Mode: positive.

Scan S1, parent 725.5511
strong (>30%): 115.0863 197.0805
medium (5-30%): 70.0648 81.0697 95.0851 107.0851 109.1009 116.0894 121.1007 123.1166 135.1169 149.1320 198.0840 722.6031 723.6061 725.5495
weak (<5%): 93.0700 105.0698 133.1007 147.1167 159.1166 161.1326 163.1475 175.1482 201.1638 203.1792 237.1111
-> Small ions: 149.1320 C11H17+, 135.1169 C10H15+, 123.1166 C9H15+, 121.1007 C9H13+, 115.0863 C5H11N2O+, 109.1009 C8H13+, 107.0851 C8H11+, 95.0851 C7H11+, 81.0697 C6H9+, 70.0648 C4H8N+. tR 23.0 min.

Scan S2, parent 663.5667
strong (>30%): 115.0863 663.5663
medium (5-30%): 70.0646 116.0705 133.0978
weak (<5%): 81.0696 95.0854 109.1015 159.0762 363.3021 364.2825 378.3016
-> C40H75N2O5+; most likely C40H74N2O5 as [M+H]+. No structure assigned. Estimated probability 0.98. tR 23.0 min.
Peaks: 663.5663 = C40H75N2O5+ precursor; 364.2825 = C22H38NO3+; 159.0762 = C6H11N2O3+; 116.0705 = C5H10NO2+; 115.0863 = C5H11N2O+; 95.0854 = C7H11+; 70.0646 = C4H8N+
Candidates for C40H74N2O5 [M+H]+, with the chance of each: CCCCCCCC=CCCCCCCCC(=O)OC(C=CCCCCCCCC)CCCCCCC(=O)NC(CCCN)C(=O)O (0.08); CCCCCC=CCC=CCCCCCCCC(=O)OC(CCCCCCCC)CCCCCCCC(=O)NC(CCCN)C(=O)O (0.04); CCCCCC=CCC=CCCCCCCCCCCCC(=O)OC(CCCCCC)CCCCCC(=O)NC(CCCN)C(=O)O (0.03); other (0.85)

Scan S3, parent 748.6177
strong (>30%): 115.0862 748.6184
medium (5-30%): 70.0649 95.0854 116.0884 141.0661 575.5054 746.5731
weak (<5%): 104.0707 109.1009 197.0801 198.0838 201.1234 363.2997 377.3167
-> Small ions: 115.0862 C5H11N2O+, 95.0854 C7H11+, 70.0649 C4H8N+. tR 23.0 min.

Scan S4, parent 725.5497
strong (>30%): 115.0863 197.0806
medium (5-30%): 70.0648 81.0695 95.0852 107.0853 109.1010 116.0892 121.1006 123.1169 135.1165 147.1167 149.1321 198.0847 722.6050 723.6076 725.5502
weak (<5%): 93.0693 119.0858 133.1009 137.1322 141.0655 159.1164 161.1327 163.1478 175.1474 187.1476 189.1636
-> Small ions: 149.1321 C11H17+, 147.1167 C11H15+, 135.1165 C10H15+, 123.1169 C9H15+, 121.1006 C9H13+, 115.0863 C5H11N2O+, 109.1010 C8H13+, 107.0853 C8H11+, 95.0852 C7H11+, 81.0695 C6H9+, 70.0648 C4H8N+. tR 23.0 min.

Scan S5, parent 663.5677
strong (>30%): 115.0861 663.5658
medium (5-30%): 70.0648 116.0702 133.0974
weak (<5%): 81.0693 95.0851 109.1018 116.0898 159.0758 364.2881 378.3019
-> C40H75N2O5+; most likely C40H74N2O5 as [M+H]+. No structure assigned. Estimated probability 0.98. tR 23.1 min.
Peaks: 663.5658 = C40H75N2O5+ precursor; 159.0758 = C6H11N2O3+; 133.0974 = C5H13N2O2+; 116.0702 = C5H10NO2+; 115.0861 = C5H11N2O+; 95.0851 = C7H11+; 81.0693 = C6H9+; 70.0648 = C4H8N+
Candidates for C40H74N2O5 [M+H]+, with the chance of each: CCCCCCCC=CCCCCCCCC(=O)OC(C=CCCCCCCCC)CCCCCCC(=O)NC(CCCN)C(=O)O (0.08); CCCCCC=CCC=CCCCCCCCC(=O)OC(CCCCCCCC)CCCCCCCC(=O)NC(CCCN)C(=O)O (0.04); CCCCCC=CCC=CCCCCCCCCCCCC(=O)OC(CCCCCC)CCCCCC(=O)NC(CCCN)C(=O)O (0.03); other (0.85)

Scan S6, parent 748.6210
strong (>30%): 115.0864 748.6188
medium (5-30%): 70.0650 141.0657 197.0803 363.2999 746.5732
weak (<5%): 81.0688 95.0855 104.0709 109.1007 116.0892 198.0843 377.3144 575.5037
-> Small ions: 141.0657 C6H9N2O2+, 115.0864 C5H11N2O+, 70.0650 C4H8N+. tR 23.1 min.

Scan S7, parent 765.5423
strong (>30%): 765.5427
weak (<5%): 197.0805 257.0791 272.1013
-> Ion formula probably C49H74NaO5+. This ion alone may not settle the call. Estimated probability 0.75. tR 23.1 min.
Peaks: 765.5427 = C49H74NaO5+ precursor; 272.1013 = C14H17NaO4+•; 257.0791 = C15H13O4+; 197.0805 = C10H13O4+

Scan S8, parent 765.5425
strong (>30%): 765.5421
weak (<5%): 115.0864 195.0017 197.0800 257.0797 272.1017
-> Ion formula probably C49H74NaO5+. This ion alone may not settle the call. Estimated probability 0.76. tR 23.1 min.
Peaks: 765.5421 = C49H74NaO5+ precursor; 272.1017 = C14H17NaO4+•; 257.0797 = C15H13O4+; 197.0800 = C10H13O4+

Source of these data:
Species: Vibrio coralliilyticus
Instrument: impact II
Study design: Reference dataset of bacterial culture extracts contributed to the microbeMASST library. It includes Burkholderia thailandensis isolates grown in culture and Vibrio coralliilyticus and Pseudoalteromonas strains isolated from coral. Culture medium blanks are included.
Extract: dried (lyophilized) material
Material: bacterial culture from coral isolate
